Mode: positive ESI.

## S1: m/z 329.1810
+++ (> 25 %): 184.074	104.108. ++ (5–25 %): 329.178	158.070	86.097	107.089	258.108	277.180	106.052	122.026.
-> Fragments with one fitting formula: 104.108 C5H14NO+, 86.097 C5H12N+. Often a marker: 104.108 (choline); isomers are possible. Elutes at 3.9 min.

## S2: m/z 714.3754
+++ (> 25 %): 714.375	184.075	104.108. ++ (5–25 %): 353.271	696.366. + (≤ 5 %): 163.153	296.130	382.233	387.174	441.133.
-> Fragments with one fitting formula: 104.108 C5H14NO+. Often a marker: 104.108 (choline); isomers are possible. Ranked ion formulas (unconfirmed): C41H52N3O8+ 0.09. Elutes at 3.9 min.

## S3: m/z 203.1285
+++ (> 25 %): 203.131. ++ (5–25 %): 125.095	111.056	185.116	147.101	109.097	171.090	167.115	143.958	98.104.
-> The ion is C10H19O4+. This scan alone may not settle the call. Elutes at 3.9 min.

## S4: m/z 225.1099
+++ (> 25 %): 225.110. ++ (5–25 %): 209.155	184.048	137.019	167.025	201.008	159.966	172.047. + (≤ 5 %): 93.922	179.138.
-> Tentative composition C10H18NaO4+. This ion alone may not settle the call. Elutes at 3.9 min.

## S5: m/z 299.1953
+++ (> 25 %): 299.198 [precursor]	130.051 [C5H8NO3+]. ++ (5–25 %): 153.128 [C10H17O+]	170.152	148.063	283.173	147.076 [C5H11N2O3+]	129.064 [C5H9N2O2+]	282.167 [C15H24NO4+]	93.071 [C7H9+].
-> Ion C15H27N2O4+, likely [M+H]+ of C15H26N2O4; structure open. (p = 0.75). Elutes at 3.9 min.

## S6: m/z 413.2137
+++ (> 25 %): 413.216. ++ (5–25 %): 234.145	267.154 [C14H22F2NaO+]	133.062 [C7H10NaO+]	313.108	211.126	245.141 [C12H21O5+]	147.079	196.142	121.066.
-> Tentatively Lubiprostone, CCCCC(F)(F)C1(O)CCC2C(CC(=O)C2CCCCCCC(=O)O)O1 or a related isomer (C20H32F2O5, [M+Na]+). This ion alone may not settle the call. (p = 0.56). Elutes at 3.9 min.

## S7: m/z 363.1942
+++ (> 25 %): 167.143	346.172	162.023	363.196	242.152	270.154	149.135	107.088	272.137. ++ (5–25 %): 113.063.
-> Not annotated. Elutes at 3.9 min.

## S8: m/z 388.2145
+++ (> 25 %): 388.216 [precursor]	267.195 [C16H27O3+]	245.133	373.223	151.114	250.190	249.188. ++ (5–25 %): 197.134	122.020	231.175.
-> Ion C19H34NO5S+, likely [M+H]+ of C19H33NO5S; structure open. This scan alone may not settle the call. (p = 0.80). Elutes at 3.9 min.

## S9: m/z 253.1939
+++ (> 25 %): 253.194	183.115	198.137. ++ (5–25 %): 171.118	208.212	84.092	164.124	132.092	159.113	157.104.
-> The ion is C19H25+. This ion alone may not settle the call. Elutes at 3.9 min.

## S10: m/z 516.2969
+++ (> 25 %): 462.268 [C26H40NO4S+]	239.166	338.269 [C20H36NO3+]	498.283 [C26H44NO6S+]	337.258	164.106 [C10H14NO+]	479.270	182.060 [C12H8NO+]	296.106	378.714.
-> Tentative composition C26H46NO7S+. Class: Steroids and steroid derivatives. (p = 0.53). Elutes at 3.9 min.

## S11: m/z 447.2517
+++ (> 25 %): 447.254 [precursor]	251.200 [C16H27O2+]	269.209 [C16H29O3+]. ++ (5–25 %): 430.225 [C21H36NO6S+]	252.206	137.094 [C9H13O+]	233.190 [C16H25O+]	179.049	167.143 [C11H19O+]	135.114 [C5H15N2O2+].
-> Ion C21H39N2O6S+, likely [M+H]+ of C21H38N2O6S; structure open. Class: Carboxylic acids and derivatives. (p = 0.87). Elutes at 4.0 min.

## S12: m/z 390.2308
+++ (> 25 %): 390.233 [precursor]	251.202 [C16H27O2+]	269.211 [C16H29O3+]	99.080 [C6H11O+]	233.190 [C16H25O+]	151.111 [C10H15O+]	135.119 [C10H15+]	169.121 [C10H17O2+]. ++ (5–25 %): 252.205	133.102 [C10H13+].
-> Ion C19H36NO5S+, likely [M+H]+ of C19H35NO5S; structure open. This scan alone may not settle the call. (p = 0.86). Elutes at 4.0 min.

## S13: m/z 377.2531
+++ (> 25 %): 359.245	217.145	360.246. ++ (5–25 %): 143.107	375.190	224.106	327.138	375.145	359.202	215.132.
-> The ion is C19H37O7+. This scan alone may not settle the call. Much of the strong signal is not assigned to this ion. Elutes at 4.0 min.

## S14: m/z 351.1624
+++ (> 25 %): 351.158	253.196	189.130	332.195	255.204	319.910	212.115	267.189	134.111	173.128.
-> Tentative composition C19H27O4S+. This ion alone may not settle the call. Elutes at 4.0 min.

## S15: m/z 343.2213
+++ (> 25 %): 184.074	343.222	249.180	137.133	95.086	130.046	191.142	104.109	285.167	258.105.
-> Unknown. Elutes at 4.0 min.

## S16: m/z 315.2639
+++ (> 25 %): 212.202 [C13H26NO+]. ++ (5–25 %): 315.265 [precursor]	213.204	149.061 [C9H9O2+]. + (≤ 5 %): 95.084	155.144	187.108.
-> Tentatively 2-[3-(decanoylamino)propyl-dimethylazaniumyl]acetate, CCCCCCCCCC(=O)NCCC[N+](C)(C)CC(=O)[O-] (C17H34N2O3, [M+H]+). (p = 0.52). Elutes at 4.0 min.
Ranked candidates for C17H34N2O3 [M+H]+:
- 2-[3-(decanoylamino)propyl-dimethylazaniumyl]acetate, CCCCCCCCCC(=O)NCCC[N+](C)(C)CC(=O)[O-] (0.52)
- something else (0.48)

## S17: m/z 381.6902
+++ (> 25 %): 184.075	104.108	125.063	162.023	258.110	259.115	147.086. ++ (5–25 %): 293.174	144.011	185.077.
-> Fragments with one fitting formula: 104.108 C5H14NO+. Often a marker: 104.108 (choline); isomers are possible. Elutes at 4.0 min.

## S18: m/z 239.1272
+++ (> 25 %): 163.075 [C10H11O2+]	164.078	105.033 [C7H5O+]. ++ (5–25 %): 194.014	117.092 [C6H13O2+]	98.068	163.047	167.073	179.089	203.108 [C13H15O2+].
-> Ion C13H19O4+, likely [M+H]+ of C13H18O4; structure open. (p = 0.86). Elutes at 4.0 min.
Ranked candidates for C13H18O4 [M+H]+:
- 1-(2-hydroxypropoxy)propan-2-yl benzoate, CC(O)COCC(C)OC(=O)c1ccccc1 (0.35)
- 1-(1-hydroxypropan-2-yloxy)propan-2-yl benzoate, CC(CO)OCC(C)OC(=O)c1ccccc1 (0.08)
- something else (0.57)

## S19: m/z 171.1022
+++ (> 25 %): 171.103 [precursor]	99.044 [C5H7O2+]	125.094 [C8H13O+]. ++ (5–25 %): 111.044 [C6H7O2+]	135.082 [C9H11O+]	101.027	93.065	85.064 [C5H9O+]	95.080	83.053.
-> Ion C9H15O3+, likely [M+H]+ of C9H14O3; structure open. (p = 0.72). Elutes at 4.1 min.
Ranked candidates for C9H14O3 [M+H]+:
- 5-methyl-3-(2-oxobutyl)-dihydrofuran-2-one, CCC(=O)CC1CC(C)OC1=O (0.17)
- 4-methyl-1,6-dioxaspiro[4.5]dec-7-en-4-ol, CC1(O)CCOC12CCC=CO2 (0.06)
- 5-pentanoyloxolan-2-one, CCCCC(=O)C1CCC(=O)O1 (0.04)
- something else (0.73)

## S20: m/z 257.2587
+++ (> 25 %): 257.258 [precursor]	212.201 [C13H26NO+]. ++ (5–25 %): 163.074	213.205. + (≤ 5 %): 239.131	207.067	211.107	219.177	195.107	129.161.
-> Tentative composition C15H33N2O+. This scan alone may not settle the call. (p = 0.81). Elutes at 4.1 min.

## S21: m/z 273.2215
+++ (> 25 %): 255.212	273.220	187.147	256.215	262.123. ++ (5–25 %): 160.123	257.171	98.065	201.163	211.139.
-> The ion is C19H29O+. Much of the strong signal is not assigned to this ion. Elutes at 4.1 min.

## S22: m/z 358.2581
+++ (> 25 %): 358.260 [precursor]. ++ (5–25 %): 137.133 [C10H17+]	155.143 [C10H19O+]	95.087 [C7H11+]. + (≤ 5 %): 256.233	294.679	264.099	299.184 [C16H27O5+]	147.098	184.070.
-> Tentative composition C19H36NO5+. This scan alone may not settle the call. (p = 0.72). Elutes at 4.2 min.

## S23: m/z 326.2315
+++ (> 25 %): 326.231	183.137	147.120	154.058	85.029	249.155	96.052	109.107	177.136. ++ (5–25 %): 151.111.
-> Tentative composition C18H32NO4+. This scan alone may not settle the call. Much of the strong signal is not assigned to this ion. Elutes at 4.2 min.

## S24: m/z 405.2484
+++ (> 25 %): 387.239 [C20H35O7+]	245.140 [C12H21O5+]	388.242	217.144 [C11H21O4+]. ++ (5–25 %): 227.130 [C12H19O4+]	189.112 [C9H17O4+]	369.228 [C20H33O6+]	125.096 [C8H13O+]	171.103 [C9H15O3+]	389.242.
-> Tentative composition C20H37O8+. Elutes at 4.2 min.

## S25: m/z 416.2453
+++ (> 25 %): 416.247 [precursor]	295.228 [C18H31O3+]. ++ (5–25 %): 277.221 [C15H33O2S+]	414.284	122.027 [C3H8NO2S+]	302.142 [C14H24NO4S+]	195.137 [C12H19O2+]	99.081 [C6H11O+]	145.100 [C11H13+]	278.222.
-> Tentative composition C21H38NO5S+. (p = 0.58). Elutes at 4.2 min.

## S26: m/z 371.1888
+++ (> 25 %): 255.212 [C16H31S+]	273.222 [C19H29O+]	353.179 [C19H29O4S+]. ++ (5–25 %): 256.216	369.233	199.149 [C15H19+]	133.101 [C10H13+]	274.232	173.132 [C13H17+]	161.137 [C9H21S+].
-> Tentatively epiandrosterone sulfate, CC12CCC3C(CCC4CC(OS(=O)(=O)O)CCC43C)C1CCC2=O (C19H30O5S, [M+H]+). Class: Steroids and steroid derivatives. (p = 0.64). Elutes at 4.2 min.
Ranked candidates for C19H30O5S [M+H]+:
- epiandrosterone sulfate, CC12CCC3C(CCC4CC(OS(=O)(=O)O)CCC43C)C1CCC2=O (0.64)
- 5alpha-dihydrotestosterone sulfate, CC12CCC(=O)CC1CCC1C2CCC2(C)C(OS(=O)(=O)O)CCC12 (0.11)
- CC12CCC3C(CCC4=CCCCC43C)C1C(O)(OS(=O)(=O)O)CC2 (0.07)
- CC12CCCC1C1CC=C3CC(OS(=O)(=O)O)CC(O)C3(C)C1CC2 (0.05)
- something else (0.13)

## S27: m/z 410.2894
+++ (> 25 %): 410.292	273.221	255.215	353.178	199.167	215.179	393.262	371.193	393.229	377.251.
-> Tentative composition C23H40NO5+. Elutes at 4.2 min.

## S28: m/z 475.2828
+++ (> 25 %): 179.049	475.284 [precursor]. ++ (5–25 %): 162.022 [C5H8NO3S+]	179.143 [C12H19O+]	473.264	279.229	180.051	197.155 [C12H21O2+]	181.044	161.134 [C12H17+].
-> Ion C23H43N2O6S+, likely [M+H]+ of C23H42N2O6S; structure open. Class: Carboxylic acids and derivatives. (p = 0.78). Elutes at 4.2 min.

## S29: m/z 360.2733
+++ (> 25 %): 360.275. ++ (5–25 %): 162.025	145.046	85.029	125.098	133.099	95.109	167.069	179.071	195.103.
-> Tentative composition C19H38NO5+. This scan alone may not settle the call. Elutes at 4.2 min.

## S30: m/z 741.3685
+++ (> 25 %): 255.210 [C19H27+]	273.221 [C19H29O+]	353.180. ++ (5–25 %): 371.179	274.228	661.416 [C38H61O7S+]	275.198 [C18H27O2+]	215.178 [C16H23+]	739.338	161.132 [C12H17+].
-> Tentative composition C38H61O10S2+. This ion alone may not settle the call. (p = 0.72). Elutes at 4.2 min.

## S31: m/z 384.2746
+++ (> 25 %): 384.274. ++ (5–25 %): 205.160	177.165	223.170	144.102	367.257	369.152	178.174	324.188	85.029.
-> Tentative composition C21H38NO5+. Elutes at 4.2 min.

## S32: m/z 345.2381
+++ (> 25 %): 345.239 [precursor]	147.078 [C5H11N2O3+]	327.228 [C17H31N2O4+]	130.050 [C5H8NO3+]	129.067 [C5H9N2O2+]	181.157 [C12H21O+]	310.203 [C17H28NO4+]. ++ (5–25 %): 101.069 [C4H9N2O+]	328.228	309.217 [C17H29N2O3+].
-> Ion C17H33N2O5+, likely [M+H]+ of C17H32N2O5; structure open. Class: Carboxylic acids and derivatives. (p = 0.81). Elutes at 4.3 min.

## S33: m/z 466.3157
+++ (> 25 %): 412.284 [C26H38NO3+]	430.297 [C26H40NO4+]	337.253 [C24H33O+]	466.315 [precursor]	273.222 [C19H29O+]	255.212 [C19H27+]	431.295. ++ (5–25 %): 209.131 [C16H17+]	448.312	413.287.
-> Likely glycocholic acid, CC(CCC(=O)NCC(=O)O)C1CCC2C3C(O)CC4CC(O)CCC4(C)C3CC(O)C12C or a close isomer (C26H43NO6, [M+H]+). Class: Steroids and steroid derivatives. (p = 0.73). Elutes at 4.3 min.

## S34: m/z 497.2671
+++ (> 25 %): 497.269 [precursor]	383.160 [C16H28N2NaO5S+]. ++ (5–25 %): 384.165	189.031	207.136	217.066	495.260	179.051	277.216	319.227.
-> Tentative composition C23H42N2NaO6S+. Class: Carboxylic acids and derivatives. This ion alone may not settle the call. (p = 0.78). Elutes at 4.3 min.

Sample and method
Organism or sample type: Homo sapiens
Acquired on: maXis
Material: skin swab, armpit
Time: Week 9
Method: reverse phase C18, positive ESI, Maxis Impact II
Clinical group: healthy
Study: Lululemon clothes study
Accession: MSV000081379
